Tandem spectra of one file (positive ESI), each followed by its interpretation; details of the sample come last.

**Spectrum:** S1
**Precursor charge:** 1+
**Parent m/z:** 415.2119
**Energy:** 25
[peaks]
90.9771 : 24
119.0859 : 999 C9H11+
212.2497 : 15
220.9341 : 33
280.7955 : 18
-> Ion formula probably C24H31O6+. (p = 0.68). RT 404 s.
Candidates for C24H30O6 [M+H]+, with the chance of each: 0.30 Dimethyldibenzylidene sorbitol, Cc1ccc(C2OC3COC(c4ccc(C)c(C)c4)OC3C(C(O)CO)O2)cc1C | 0.05 CCc1ccc(C2OC3COC(c4ccc(CC)cc4)OC3C(C(O)CO)O2)cc1 | 0.65 other

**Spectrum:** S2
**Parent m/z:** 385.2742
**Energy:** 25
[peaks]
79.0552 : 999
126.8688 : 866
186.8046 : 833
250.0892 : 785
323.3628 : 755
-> Ion formula probably C25H37O3+. RT 410 s.

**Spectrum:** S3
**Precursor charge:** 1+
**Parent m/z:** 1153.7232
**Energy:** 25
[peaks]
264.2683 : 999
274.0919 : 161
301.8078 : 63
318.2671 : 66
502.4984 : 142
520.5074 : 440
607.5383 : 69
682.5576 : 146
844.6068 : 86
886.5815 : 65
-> The ion is C57H105N2O21+. This scan alone may not settle the call. RT 405 s.

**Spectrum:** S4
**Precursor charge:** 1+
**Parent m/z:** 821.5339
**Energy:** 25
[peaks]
84.9870 : 75
95.0858 : 122 C7H11+
97.1018 : 85 C7H13+
119.0860 : 81 C9H11+
184.0737 : 85
293.2256 : 99 C15H34O3P+
311.2362 : 126 C15H36O4P+
339.2902 : 999 C21H39O3+
385.2740 : 377 C18H42O6P+
617.8148 : 92
628.1198 : 88
704.7615 : 99
-> C46H78O10P+; most likely C46H77O10P as [M+H]+. No structure assigned. Class: Glycerophospholipids. (p = 0.76). RT 408 s.

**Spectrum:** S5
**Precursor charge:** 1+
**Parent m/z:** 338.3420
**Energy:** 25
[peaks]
81.0707 : 170 C6H9+
83.0862 : 418 C6H11+
88.1129 : 661 C5H14N+
95.0861 : 238 C7H11+
97.1018 : 353 C7H13+
100.0759 : 144 C5H10NO+
109.1019 : 190 C8H13+
111.1174 : 160 C8H15+
114.0919 : 187 C6H12NO+
121.1016 : 133 C9H13+
123.1172 : 110 C9H15+
125.0965 : 114 C8H13O+
135.1170 : 233 C10H15+
139.1118 : 131 C9H15O+
142.1236 : 101 C8H16NO+
303.3044 : 338
321.3152 : 286
338.3418 : 999 C22H44NO+ (precursor)
-> C22H44NO+; most likely C22H43NO as [M+H]+. No structure assigned. Class: Fatty Acyls. (p = 0.91). RT 405 s.

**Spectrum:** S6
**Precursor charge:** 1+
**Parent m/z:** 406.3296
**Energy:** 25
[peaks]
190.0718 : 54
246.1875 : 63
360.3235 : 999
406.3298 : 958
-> Ion formula probably C23H45NNaO3+. This scan alone may not settle the call. RT 412 s.

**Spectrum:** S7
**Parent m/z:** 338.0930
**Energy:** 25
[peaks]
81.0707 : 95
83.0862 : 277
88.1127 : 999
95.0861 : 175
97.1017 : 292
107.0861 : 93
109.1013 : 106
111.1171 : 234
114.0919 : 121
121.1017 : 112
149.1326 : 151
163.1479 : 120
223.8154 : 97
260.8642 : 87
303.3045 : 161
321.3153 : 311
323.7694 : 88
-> Low-mass fragments fit 121.1017 C9H13+, 114.0919 C6H12NO+, 111.1171 C8H15+, 109.1013 C8H13+, 107.0861 C8H11+, 97.1017 C7H13+, 95.0861 C7H11+, 88.1127 C5H14N+, 83.0862 C6H11+, 81.0707 C6H9+. The spectrum may be mixed. RT 406 s.

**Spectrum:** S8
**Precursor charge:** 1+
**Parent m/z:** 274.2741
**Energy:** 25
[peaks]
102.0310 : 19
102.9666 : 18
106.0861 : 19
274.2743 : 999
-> The ion is C16H36NO2+. RT 404 s.

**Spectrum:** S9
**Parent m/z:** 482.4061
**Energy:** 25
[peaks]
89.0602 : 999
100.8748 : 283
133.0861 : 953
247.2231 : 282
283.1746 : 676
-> C25H56NO7+; most likely C25H52O7 as [M+NH4]+. No structure assigned. Class: Organooxygen compounds. This scan alone may not settle the call. (p = 0.87). RT 407 s.
Candidates for C25H52O7 [M+NH4]+, with the chance of each: 0.25 CCCCCCCCCCCCCOCCOCCOCCOCCOCCOCCO | 0.05 CCCCCCCCCCCC(C)OCCOCCOCCOCCOCCOCCO (in silico) | 0.70 other

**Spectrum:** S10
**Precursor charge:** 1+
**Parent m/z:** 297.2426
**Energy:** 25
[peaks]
81.0705 : 214 C6H9+
85.1019 : 221 C6H13+
86.0454 : 145
95.0863 : 421 C7H11+
97.1018 : 152 C7H13+
109.1017 : 348 C8H13+
125.0965 : 150 C8H13O+
133.1019 : 155 C10H13+
147.1169 : 205 C11H15+
251.2381 : 162 C17H31O+ loss of CH2O2
251.8861 : 172
261.2224 : 178 C18H29O+ loss of 2 H2O
266.3283 : 158
279.2319 : 999
-> The ion is C18H33O3+. (p = 1.00). RT 411 s.

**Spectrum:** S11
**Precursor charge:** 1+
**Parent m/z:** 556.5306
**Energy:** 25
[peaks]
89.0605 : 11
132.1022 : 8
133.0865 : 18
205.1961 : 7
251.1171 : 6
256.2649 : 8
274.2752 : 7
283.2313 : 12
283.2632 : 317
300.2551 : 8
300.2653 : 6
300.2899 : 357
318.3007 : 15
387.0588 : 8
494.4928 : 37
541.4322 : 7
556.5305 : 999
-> Ion formula probably C34H70NO4+. RT 412 s.

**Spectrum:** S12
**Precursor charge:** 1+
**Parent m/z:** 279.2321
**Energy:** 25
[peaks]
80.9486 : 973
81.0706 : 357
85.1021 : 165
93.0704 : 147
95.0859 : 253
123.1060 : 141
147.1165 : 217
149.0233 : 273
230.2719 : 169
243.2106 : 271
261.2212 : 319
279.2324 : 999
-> The ion is C18H31O2+. This scan alone may not settle the call. The spectrum may be mixed. RT 404 s.

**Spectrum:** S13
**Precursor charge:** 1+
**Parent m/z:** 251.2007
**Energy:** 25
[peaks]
81.0707 : 256 C6H9+
85.0654 : 101 C5H9O+
85.1019 : 97 C6H13+
93.0706 : 204 C7H9+
95.0861 : 236 C7H11+
97.0653 : 139 C6H9O+
99.0809 : 108 C6H11O+
107.0864 : 98 C8H11+
109.1014 : 121 C8H13+
113.0967 : 92 C7H13O+
119.0857 : 103 C9H11+
121.0648 : 79 C8H9O+
121.1015 : 167 C9H13+
125.0965 : 79 C8H13O+
127.1121 : 101 C8H15O+
131.0861 : 81 C10H11+
133.1017 : 150 C10H13+
135.0804 : 102 C9H11O+
135.1170 : 137 C10H15+
141.1278 : 94 C9H17O+
147.1177 : 189 C11H15+
149.1328 : 92 C11H17+
191.1794 : 83
215.1805 : 219 C16H23+ loss of 2 H2O
223.9771 : 257
233.1901 : 246
241.9879 : 767
251.2011 : 999 C16H27O2+ (precursor)
-> The ion is C16H27O2+. (p = 0.91). RT 407 s.

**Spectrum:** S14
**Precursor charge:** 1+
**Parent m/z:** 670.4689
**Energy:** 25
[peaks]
87.1158 : 154
119.0858 : 999 C9H11+
274.1421 : 185
287.9050 : 219
310.0552 : 196
358.7288 : 160
417.2335 : 192
510.9535 : 175
-> Ion formula probably C40H64NO7+. This scan alone may not settle the call. (p = 0.80). RT 408 s.

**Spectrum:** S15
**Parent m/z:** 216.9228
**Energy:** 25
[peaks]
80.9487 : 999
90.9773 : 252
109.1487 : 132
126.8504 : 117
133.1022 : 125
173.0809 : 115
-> Reads as salt cluster ion (C2H2O4ClNa4+). (p = 0.97). RT 408 s.

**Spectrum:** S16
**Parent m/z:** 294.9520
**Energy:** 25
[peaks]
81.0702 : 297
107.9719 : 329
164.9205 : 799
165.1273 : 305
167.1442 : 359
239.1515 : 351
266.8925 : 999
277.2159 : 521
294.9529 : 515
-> Likely inorganic or metal-containing ion. This scan alone may not settle the call. (p = 0.78) The spectrum may be mixed. RT 406 s.

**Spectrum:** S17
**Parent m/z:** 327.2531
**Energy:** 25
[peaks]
80.9486 : 379
83.0862 : 347 C6H11+
89.0603 : 807
97.1021 : 501 C7H13+
127.1124 : 664 C8H15O+
133.0864 : 548
144.0861 : 328
191.9527 : 384
258.0388 : 325
327.2529 : 999 C19H35O4+ (precursor)
-> Ion formula probably C19H35O4+. (p = 0.84). RT 413 s.

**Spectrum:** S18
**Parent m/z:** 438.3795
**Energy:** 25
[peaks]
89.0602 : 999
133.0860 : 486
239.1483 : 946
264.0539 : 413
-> C23H52NO6+; most likely C23H48O6 as [M+NH4]+. No structure assigned. Class: Organooxygen compounds. This scan alone may not settle the call. (p = 0.75). RT 405 s.
Candidates for C23H48O6 [M+NH4]+, with the chance of each: 0.34 2-[2-[2-[2-(2-tridecoxyethoxy)ethoxy]ethoxy]ethoxy]ethanol, CCCCCCCCCCCCCOCCOCCOCCOCCOCCO | 0.66 other

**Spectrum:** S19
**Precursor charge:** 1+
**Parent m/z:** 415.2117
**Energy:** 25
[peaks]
118.9430 : 19
119.0859 : 999 C9H11+
133.8734 : 22
147.1086 : 18
-> Ion formula probably C24H31O6+. (p = 0.86). RT 412 s.
Candidates, with the chance of each: 0.30 Schizandrin, COc1cc2c(c(OC)c1OC)-c1c(cc(OC)c(OC)c1OC)CC(C)(O)C(C)C2 as [M+H-H2O]+ | 0.05 Dimethyldibenzylidene sorbitol, Cc1ccc(C2OC3COC(c4ccc(C)c(C)c4)OC3C(C(O)CO)O2)cc1C as [M+H]+ | 0.03 CCc1ccc(C2OC3COC(c4ccc(CC)cc4)OC3C(C(O)CO)O2)cc1 as [M+H]+ | 0.62 other

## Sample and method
Organism or sample type: Homo sapiens
Instrument: Thermo Q Exactive Orbitrap
Run details: blank or medium control
Strain: RCC4
Medium: DMEM with 10% fetal bovine serum
Extract: methanol-chloroform lipid extraction
Method: positive ion mode
Material: renal cancer cells
Genotype: control shRNA (shNC)
Project: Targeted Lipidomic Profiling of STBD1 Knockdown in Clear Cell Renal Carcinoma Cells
